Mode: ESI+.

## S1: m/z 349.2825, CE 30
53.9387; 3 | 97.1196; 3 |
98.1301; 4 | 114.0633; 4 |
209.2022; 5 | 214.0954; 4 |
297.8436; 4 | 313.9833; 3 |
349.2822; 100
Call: Composition C19H38N2NaO2+; not identified further. Another ion of the same compound would help confirm this.

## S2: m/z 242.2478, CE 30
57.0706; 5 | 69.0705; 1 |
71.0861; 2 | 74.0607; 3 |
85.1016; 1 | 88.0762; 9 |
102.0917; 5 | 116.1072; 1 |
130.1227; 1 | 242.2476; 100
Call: Tentatively Pentadecanamide, CCCCCCCCCCCCCCC(N)=O or a related isomer (C15H31NO, [M+H]+). Class: Fatty Acyls. (p = 0.53).
Peaks: m/z 57.0706 C4H9+; m/z 69.0705 C5H9+; m/z 71.0861 C5H11+; m/z 74.0607 C3H8NO+; m/z 85.1016 C6H13+; m/z 88.0762 C4H10NO+; m/z 102.0917 C5H12NO+; m/z 116.1072 C6H14NO+; m/z 130.1227 C7H16NO+; m/z 242.2476 precursor
Ranked candidates for C15H31NO [M+H]+: 0.29 Pentadecanamide, CCCCCCCCCCCCCCC(N)=O; 0.71 none of these

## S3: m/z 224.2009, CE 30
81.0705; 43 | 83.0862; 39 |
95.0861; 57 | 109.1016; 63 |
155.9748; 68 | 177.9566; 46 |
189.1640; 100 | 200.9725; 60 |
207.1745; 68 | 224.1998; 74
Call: Mass differences fit NH3 to 207.1745, H2O + NH3 to 189.1640. Small ions: 109.1016 C8H13+, 95.0861 C7H11+, 83.0862 C6H11+, 81.0705 C6H9+.

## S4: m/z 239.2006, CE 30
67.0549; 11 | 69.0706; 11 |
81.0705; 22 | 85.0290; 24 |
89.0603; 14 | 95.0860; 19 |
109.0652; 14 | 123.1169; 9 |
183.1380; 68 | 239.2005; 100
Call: A weak lead: FA 11:2 ester of butanol, C15H26O2, [M+H]+. (p = 0.52).
Peaks: m/z 67.0549 C5H7+; m/z 69.0706 C5H9+; m/z 81.0705 C6H9+; m/z 85.0290 C4H5O2+; m/z 95.0860 C7H11+; m/z 109.0652 C7H9O+; m/z 123.1169 C9H15+; m/z 183.1380 C11H19O2+ (loss of C4H8); m/z 239.2005 precursor

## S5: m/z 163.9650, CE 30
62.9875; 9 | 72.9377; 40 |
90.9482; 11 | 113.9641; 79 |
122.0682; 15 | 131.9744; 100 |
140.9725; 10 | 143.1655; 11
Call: Reads as inorganic or metal-containing ion. (p = 0.80).

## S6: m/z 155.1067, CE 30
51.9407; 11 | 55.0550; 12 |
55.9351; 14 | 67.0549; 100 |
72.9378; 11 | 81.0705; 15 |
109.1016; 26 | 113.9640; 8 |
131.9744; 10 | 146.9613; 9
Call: Tentative composition C9H15O2+. The call may need more than this one scan. (p = 0.80).
Peaks: m/z 55.0550 C4H7+; m/z 67.0549 C5H7+ (loss of C4H8O2); m/z 81.0705 C6H9+ (loss of C3H6O2); m/z 109.1016 C8H13+ (loss of CH2O2)

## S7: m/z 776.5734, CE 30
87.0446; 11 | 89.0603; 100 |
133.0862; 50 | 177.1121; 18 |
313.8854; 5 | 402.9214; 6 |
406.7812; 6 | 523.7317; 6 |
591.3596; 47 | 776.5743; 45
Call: Tentative composition C38H82NO14+. Class: Organooxygen compounds. (p = 0.50).
Peaks: m/z 87.0446 C4H7O2+; m/z 89.0603 C4H9O2+; m/z 133.0862 C6H13O3+; m/z 177.1121 C8H17O4+; m/z 591.3596 C26H55O14+; m/z 776.5743 precursor
Ranked candidates for C38H78O14 [M+NH4]+: 0.42 CCCCCCCCCCCCOCCOCCOCCOCCOCCOCCOCCOCCOCCOCCOCCOCCOCCO; 0.58 none of these

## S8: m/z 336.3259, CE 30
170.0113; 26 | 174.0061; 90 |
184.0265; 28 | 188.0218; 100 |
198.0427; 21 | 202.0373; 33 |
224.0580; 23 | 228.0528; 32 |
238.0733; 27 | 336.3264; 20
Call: No annotation.
